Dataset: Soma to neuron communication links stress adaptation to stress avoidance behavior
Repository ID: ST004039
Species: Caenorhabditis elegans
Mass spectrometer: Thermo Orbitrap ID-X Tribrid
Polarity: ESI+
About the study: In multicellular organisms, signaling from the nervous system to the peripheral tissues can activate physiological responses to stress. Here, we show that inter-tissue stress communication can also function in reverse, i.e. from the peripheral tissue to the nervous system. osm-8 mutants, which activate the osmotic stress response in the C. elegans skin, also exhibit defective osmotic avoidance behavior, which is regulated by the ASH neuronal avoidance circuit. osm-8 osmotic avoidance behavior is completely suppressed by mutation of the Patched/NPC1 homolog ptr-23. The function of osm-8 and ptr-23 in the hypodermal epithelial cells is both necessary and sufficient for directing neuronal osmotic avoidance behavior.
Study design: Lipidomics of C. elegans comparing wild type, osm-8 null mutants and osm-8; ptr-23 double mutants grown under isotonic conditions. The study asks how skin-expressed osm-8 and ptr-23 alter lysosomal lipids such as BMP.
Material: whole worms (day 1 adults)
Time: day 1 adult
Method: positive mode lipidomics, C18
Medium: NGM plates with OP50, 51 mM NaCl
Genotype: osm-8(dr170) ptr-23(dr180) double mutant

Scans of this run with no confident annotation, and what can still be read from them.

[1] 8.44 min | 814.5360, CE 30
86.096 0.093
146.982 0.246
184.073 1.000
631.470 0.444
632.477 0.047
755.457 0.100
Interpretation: Tentative composition C45H78NNaO8P+. Confidence 0.67.
Annotated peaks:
  146.982 = C2H5NaO4P+
  86.096 = C5H12N+

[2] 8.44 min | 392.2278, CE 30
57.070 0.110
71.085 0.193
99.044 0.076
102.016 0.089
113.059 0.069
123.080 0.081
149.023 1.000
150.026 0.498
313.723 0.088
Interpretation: Tentative composition C18H34NO8+. This ion alone may not settle the call. Confidence 0.72. The spectrum may be mixed.
Annotated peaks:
  149.023 = C8H5O3+
  123.080 = C8H11O+
  113.059 = C6H9O2+
  99.044 = C5H7O2+
  71.085 = C5H11+
  57.070 = C4H9+

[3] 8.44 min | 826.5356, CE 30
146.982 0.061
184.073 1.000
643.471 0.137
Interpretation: Composition C46H78NNaO8P+; not identified further. Class: Glycerophospholipids. A better scan would help confirm this. Confidence 0.97. The spectrum may be mixed.
Annotated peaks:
  643.471 = C43H63O4+
  146.982 = C2H5NaO4P+

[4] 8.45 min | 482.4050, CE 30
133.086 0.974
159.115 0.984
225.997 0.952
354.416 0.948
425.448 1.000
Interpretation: Composition C25H56NO7+; not identified further. A better scan would help confirm this. Some main peaks are unassigned, so the spectrum may be mixed.

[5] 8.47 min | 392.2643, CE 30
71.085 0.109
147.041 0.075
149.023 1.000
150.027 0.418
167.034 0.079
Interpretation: Tentative composition C19H38NO7+. This ion alone may not settle the call. Confidence 0.61. The spectrum may be mixed.
Annotated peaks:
  167.034 = C8H7O4+
  149.023 = C8H5O3+
  71.085 = C5H11+

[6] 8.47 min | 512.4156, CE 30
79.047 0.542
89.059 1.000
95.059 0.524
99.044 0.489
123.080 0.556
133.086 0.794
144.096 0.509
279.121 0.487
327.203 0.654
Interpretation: Tentative composition C26H58NO8+. Confidence 0.57.
Annotated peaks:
  133.086 = C6H13O3+
  123.080 = C8H11O+
  99.044 = C5H7O2+
  89.059 = C4H9O2+
Possible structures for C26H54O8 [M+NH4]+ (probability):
  0.39 Dodecylheptaglycol, CCCCCCCCCCCCOCCOCCOCCOCCOCCOCCOCCO
  0.61 something else

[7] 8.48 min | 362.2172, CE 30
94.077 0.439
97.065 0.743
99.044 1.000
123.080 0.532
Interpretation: Composition C17H32NO7+; not identified further. A better scan would help confirm this. Confidence 0.92.
Annotated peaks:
  123.080 = C8H11O+
  99.044 = C5H7O2+
  97.065 = C6H9O+
Possible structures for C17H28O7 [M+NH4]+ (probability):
  0.23 [6-oxo-6-(2-prop-2-enoyloxyethoxy)hexyl] 6-hydroxyhexanoate, C=CC(=O)OCCOC(=O)CCCCCOC(=O)CCCCCO
  0.77 something else

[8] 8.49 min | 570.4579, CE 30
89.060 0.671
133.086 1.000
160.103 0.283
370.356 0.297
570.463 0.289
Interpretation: Ion C29H64NO9+, likely [M+NH4]+ of C29H60O9; structure open. A better scan would help confirm this. Confidence 0.86.
Annotated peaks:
  570.463 = precursor
  133.086 = C6H13O3+
  89.060 = C4H9O2+
Possible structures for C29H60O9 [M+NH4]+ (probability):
  0.29 CCCCCCCCCCCCCOCCOCCOCCOCCOCCOCCOCCOCCO
  0.04 CC(C)CCCCCCCCCCOCCOCCOCCOCCOCCOCCOCCOCCO
  0.03 CCCCCCCCCCCCOCC(C)OCCOCCOCCOCCOCCOCCOCCO
  0.64 something else

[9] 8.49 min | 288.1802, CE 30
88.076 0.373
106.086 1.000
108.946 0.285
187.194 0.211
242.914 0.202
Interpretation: Tentative composition C14H26NO5+. Confidence 0.64. The spectrum may be mixed.
Annotated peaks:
  106.086 = C4H12NO2+
  88.076 = C4H10NO+

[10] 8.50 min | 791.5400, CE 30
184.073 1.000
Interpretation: Tentatively CCC=CCC=CCC=CCCCCCCCC(=O)OCC(COP(=O)(O)OCCN(C)C)OC(=O)CCCC=CCC=CCC=CCC=CCCCCC or a related isomer (C45H76NO8P, [M+H]+). The selected precursor is its M+1 isotope peak. Confidence 0.51.

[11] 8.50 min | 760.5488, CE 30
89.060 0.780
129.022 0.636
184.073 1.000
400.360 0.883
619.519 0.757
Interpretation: Tentative composition C41H79NO9P+. Confidence 0.72.
Annotated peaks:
  619.519 = C39H72O3P+
  184.073 = C5H15NO4P+

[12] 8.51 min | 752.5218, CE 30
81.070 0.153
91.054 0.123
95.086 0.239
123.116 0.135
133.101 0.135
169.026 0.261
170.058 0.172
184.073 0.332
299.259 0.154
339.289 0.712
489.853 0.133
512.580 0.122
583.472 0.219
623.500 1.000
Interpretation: Composition C42H75NO8P+; not identified further. Confidence 1.00.
Annotated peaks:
  583.472 = C38H63O4+
  339.289 = C21H39O3+
  184.073 = C5H15NO4P+
  170.058 = C4H13NO4P+
  169.026 = C4H10O5P+
  133.101 = C10H13+
  123.116 = C9H15+
  95.086 = C7H11+
  91.054 = C7H7+
  81.070 = C6H9+

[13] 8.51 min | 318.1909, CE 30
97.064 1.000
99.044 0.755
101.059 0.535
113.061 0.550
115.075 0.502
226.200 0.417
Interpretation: Tentative composition C15H28NO6+. Confidence 0.87.
Annotated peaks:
  115.075 = C6H11O2+
  101.059 = C5H9O2+
  99.044 = C5H7O2+
  97.064 = C6H9O+

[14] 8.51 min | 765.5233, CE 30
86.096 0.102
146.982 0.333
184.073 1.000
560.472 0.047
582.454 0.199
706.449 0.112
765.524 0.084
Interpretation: Composition C41H76NNaO8P+; not identified further. The selected precursor is its M+1 isotope peak. Confidence 0.95.

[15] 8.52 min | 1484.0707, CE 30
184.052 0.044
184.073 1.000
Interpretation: Tentative composition C82H153N2O16P2+.
Annotated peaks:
  184.073 = C5H15NO4P+

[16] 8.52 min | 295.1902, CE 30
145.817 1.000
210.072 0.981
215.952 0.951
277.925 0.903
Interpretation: Tentative composition C17H27O4+. A better scan would help confirm this. Some main peaks are unassigned, so the spectrum may be mixed.

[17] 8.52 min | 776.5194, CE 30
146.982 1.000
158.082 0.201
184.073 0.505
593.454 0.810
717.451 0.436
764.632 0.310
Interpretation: Tentative composition C44H75NO8P+. A better scan would help confirm this.

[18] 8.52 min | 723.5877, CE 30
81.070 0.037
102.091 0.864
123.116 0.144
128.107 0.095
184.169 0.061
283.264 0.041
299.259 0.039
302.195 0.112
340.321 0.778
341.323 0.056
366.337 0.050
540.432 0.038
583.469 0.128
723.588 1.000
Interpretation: Ion C42H79N2O7+, likely [M+H]+ of C42H78N2O7; structure open. Confidence 0.76.
Annotated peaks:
  723.588 = precursor
  583.469 = C33H63N2O6+
  366.337 = C23H44NO2+
  340.321 = C21H42NO2+
  302.195 = C15H28NO5+
  184.169 = C11H22NO+
  128.107 = C7H14NO+
  123.116 = C9H15+
  102.091 = C5H12NO+
  81.070 = C6H9+
Possible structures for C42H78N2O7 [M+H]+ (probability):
  0.19 CCCCCCCCCCCCCCCC(=O)OCCN1C(C)(C)CC(OC(=O)CCC(=O)OC2CC(C)(C)N(CCO)C(C)(C)C2)CC1(C)C (in silico)
  0.81 something else

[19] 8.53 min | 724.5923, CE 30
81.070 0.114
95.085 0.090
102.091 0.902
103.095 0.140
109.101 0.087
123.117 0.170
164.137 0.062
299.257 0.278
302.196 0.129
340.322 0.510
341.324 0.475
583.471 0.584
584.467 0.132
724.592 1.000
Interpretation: Tentative composition C42H79N2O7+. The selected precursor is its M+1 isotope peak.

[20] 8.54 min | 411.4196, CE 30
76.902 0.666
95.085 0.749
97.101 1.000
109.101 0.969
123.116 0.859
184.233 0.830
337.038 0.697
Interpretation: Tentative composition C27H55O2+. Confidence 0.65.
Annotated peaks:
  123.116 = C9H15+
  109.101 = C8H13+
  97.101 = C7H13+
  95.085 = C7H11+

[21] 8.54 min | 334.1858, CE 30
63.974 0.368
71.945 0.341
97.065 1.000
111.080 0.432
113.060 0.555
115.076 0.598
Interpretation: Tentative composition C15H28NO7+. A better scan would help confirm this. Confidence 0.85.
Annotated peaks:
  115.076 = C6H11O2+
  113.060 = C6H9O2+
  111.080 = C7H11O+
  97.065 = C6H9O+

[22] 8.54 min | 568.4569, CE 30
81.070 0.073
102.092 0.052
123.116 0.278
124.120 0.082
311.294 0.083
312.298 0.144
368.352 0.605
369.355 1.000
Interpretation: Tentative composition C33H62NO6+. A better scan would help confirm this.

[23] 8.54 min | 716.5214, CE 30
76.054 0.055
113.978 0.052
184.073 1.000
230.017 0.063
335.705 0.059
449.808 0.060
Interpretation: Tentative composition C39H75NO8P+. Confidence 0.75.
Annotated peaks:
  184.073 = C5H15NO4P+

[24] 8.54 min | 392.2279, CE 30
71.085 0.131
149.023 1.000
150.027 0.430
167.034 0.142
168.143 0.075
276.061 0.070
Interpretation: Tentative composition C18H34NO8+. This ion alone may not settle the call. Confidence 0.55. The spectrum may be mixed.
Annotated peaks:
  167.034 = C8H7O4+
  149.023 = C8H5O3+
  71.085 = C5H11+

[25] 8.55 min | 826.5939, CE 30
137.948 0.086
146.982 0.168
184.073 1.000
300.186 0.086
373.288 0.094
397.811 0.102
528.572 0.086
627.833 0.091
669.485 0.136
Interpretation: Ion C46H85NO9P+, likely [M+H]+ of C46H84NO9P; structure open. A better scan would help confirm this. Confidence 0.83.
Annotated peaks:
  669.485 = C38H70O7P+
  373.288 = C28H37+
  184.073 = C5H15NO4P+

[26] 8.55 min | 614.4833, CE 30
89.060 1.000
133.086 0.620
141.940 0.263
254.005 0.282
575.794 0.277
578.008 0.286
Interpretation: Tentative composition C31H68NO10+. Confidence 0.69.
Annotated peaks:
  133.086 = C6H13O3+
  89.060 = C4H9O2+
Possible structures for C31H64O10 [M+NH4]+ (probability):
  0.16 CCCCCCCCCCCCCOCCOCCOCCOCCOCCOCCOCCOCCOCCO
  0.84 something else

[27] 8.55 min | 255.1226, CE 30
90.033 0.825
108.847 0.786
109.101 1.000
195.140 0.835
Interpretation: Tentative composition C13H19O5+. This ion alone may not settle the call. Some main peaks are unassigned, so the spectrum may be mixed. The spectrum may be mixed.

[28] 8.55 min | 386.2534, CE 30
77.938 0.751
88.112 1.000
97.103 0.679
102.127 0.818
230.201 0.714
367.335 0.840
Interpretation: Tentative composition C20H36NO6+. A better scan would help confirm this.

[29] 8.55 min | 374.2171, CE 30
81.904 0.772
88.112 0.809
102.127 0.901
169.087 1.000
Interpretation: Tentative composition C18H32NO7+. A better scan would help confirm this. Confidence 0.84. The spectrum may be mixed.
Annotated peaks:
  169.087 = C12H11N+•
  102.127 = C6H16N+
  88.112 = C5H14N+
